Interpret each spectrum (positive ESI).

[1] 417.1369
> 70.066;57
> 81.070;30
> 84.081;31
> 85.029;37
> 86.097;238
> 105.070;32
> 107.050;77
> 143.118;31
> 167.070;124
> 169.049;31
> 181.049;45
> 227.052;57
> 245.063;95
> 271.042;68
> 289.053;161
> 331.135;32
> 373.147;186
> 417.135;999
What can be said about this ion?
Losses from the precursor: CO2 to 373.147. Low-mass fragments fit 107.050 C7H7O+, 105.070 C8H9+, 86.097 C5H12N+, 85.029 C4H5O2+, 84.081 C5H10N+, 81.070 C6H9+. Commonly read as 86.097 (leucine or isoleucine immonium), though other structures fit. Collision energy 27.5.

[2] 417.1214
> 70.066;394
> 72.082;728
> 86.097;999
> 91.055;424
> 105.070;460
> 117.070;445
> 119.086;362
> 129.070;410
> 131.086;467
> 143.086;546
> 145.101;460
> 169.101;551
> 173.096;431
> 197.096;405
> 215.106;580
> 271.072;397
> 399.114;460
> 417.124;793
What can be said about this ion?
Low-mass fragments fit 169.101 C13H13+, 145.101 C11H13+, 143.086 C11H11+, 131.086 C10H11+, 129.070 C10H9+, 119.086 C9H11+, 117.070 C9H9+, 105.070 C8H9+, 91.055 C7H7+, 86.097 C5H12N+. Commonly read as 91.055 (benzyl or tropylium), 86.097 (leucine or isoleucine immonium), though other structures fit. Collision energy 27.5.

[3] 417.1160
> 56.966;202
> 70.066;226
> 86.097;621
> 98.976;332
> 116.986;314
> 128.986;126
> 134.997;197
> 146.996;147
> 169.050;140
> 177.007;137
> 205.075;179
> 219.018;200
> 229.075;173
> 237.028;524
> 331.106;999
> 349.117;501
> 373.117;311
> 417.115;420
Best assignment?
Low-mass fragments fit 169.050 C8H9O4+, 86.097 C5H12N+. Commonly read as 86.097 (leucine or isoleucine immonium), though other structures fit. Collision energy 27.5.

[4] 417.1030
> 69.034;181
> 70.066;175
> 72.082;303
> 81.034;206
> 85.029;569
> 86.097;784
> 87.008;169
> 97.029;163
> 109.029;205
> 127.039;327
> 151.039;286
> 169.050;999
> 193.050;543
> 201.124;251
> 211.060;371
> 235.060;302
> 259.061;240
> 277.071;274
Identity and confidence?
Formula candidates: C14H23N2NaO9P+ (score 0.39, explains 79%). Low-mass fragments fit 169.050 C8H9O4+, 151.039 C8H7O3+, 127.039 C6H7O3+, 109.029 C6H5O2+, 97.029 C5H5O2+, 86.097 C5H12N+, 85.029 C4H5O2+. Commonly read as 86.097 (leucine or isoleucine immonium), though other structures fit. Collision energy 27.5.

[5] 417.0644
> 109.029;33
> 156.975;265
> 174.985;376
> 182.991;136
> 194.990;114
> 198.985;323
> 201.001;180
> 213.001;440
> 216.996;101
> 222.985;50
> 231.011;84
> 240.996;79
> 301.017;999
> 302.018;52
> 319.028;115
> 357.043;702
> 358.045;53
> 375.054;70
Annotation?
Formula candidates: C20H17O8S+ (score 0.11, explains 86%). Losses from the precursor: C2H4O2 to 357.043. Collision energy 27.5.

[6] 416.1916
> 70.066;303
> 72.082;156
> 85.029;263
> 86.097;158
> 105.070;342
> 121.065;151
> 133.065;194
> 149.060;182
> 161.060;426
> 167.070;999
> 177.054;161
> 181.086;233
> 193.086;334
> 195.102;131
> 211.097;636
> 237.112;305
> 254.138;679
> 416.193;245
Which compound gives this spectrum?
Tentative composition C19H30NO9+. (p = 0.78). Collision energy 27.5.
Peak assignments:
  416.193 C19H30NO9+ precursor
  254.138 C13H20NO4+
  237.112 C13H17O4+
  211.097 C11H15O4+
  195.102 C11H15O3+
  193.086 C11H13O3+
  181.086 C10H13O3+
  177.054 C10H9O3+
  167.070 C9H11O3+
  161.060 C10H9O2+
  149.060 C9H9O2+
  133.065 C9H9O+
  121.065 C8H9O+
  105.070 C8H9+
  86.097 C5H12N+
  85.029 C4H5O2+
  72.082 C4H10N+
  70.066 C4H8N+

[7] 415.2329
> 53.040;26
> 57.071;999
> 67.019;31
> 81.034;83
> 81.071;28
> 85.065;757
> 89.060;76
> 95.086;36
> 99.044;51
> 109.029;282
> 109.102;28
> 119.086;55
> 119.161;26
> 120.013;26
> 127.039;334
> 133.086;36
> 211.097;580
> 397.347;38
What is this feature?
Tentative composition C21H35O8+. (p = 0.73). Collision energy 27.5.
Peak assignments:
  211.097 C11H15O4+
  127.039 C6H7O3+
  119.086 C9H11+
  109.029 C6H5O2+
  99.044 C5H7O2+
  89.060 C4H9O2+
  85.065 C5H9O+
  81.034 C5H5O+
  57.071 C4H9+

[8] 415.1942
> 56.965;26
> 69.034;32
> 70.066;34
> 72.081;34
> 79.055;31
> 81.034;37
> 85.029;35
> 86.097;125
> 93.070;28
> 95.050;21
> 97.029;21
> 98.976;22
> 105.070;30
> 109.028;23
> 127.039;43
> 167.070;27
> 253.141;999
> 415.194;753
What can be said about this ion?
Losses from the precursor: C6H10O5 to 253.141. Low-mass fragments fit 86.097 C5H12N+. Collision energy 27.5.

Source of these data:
Organism listed for the study: Taraxacum mongolicum
MS platform: Q Exactive
Title: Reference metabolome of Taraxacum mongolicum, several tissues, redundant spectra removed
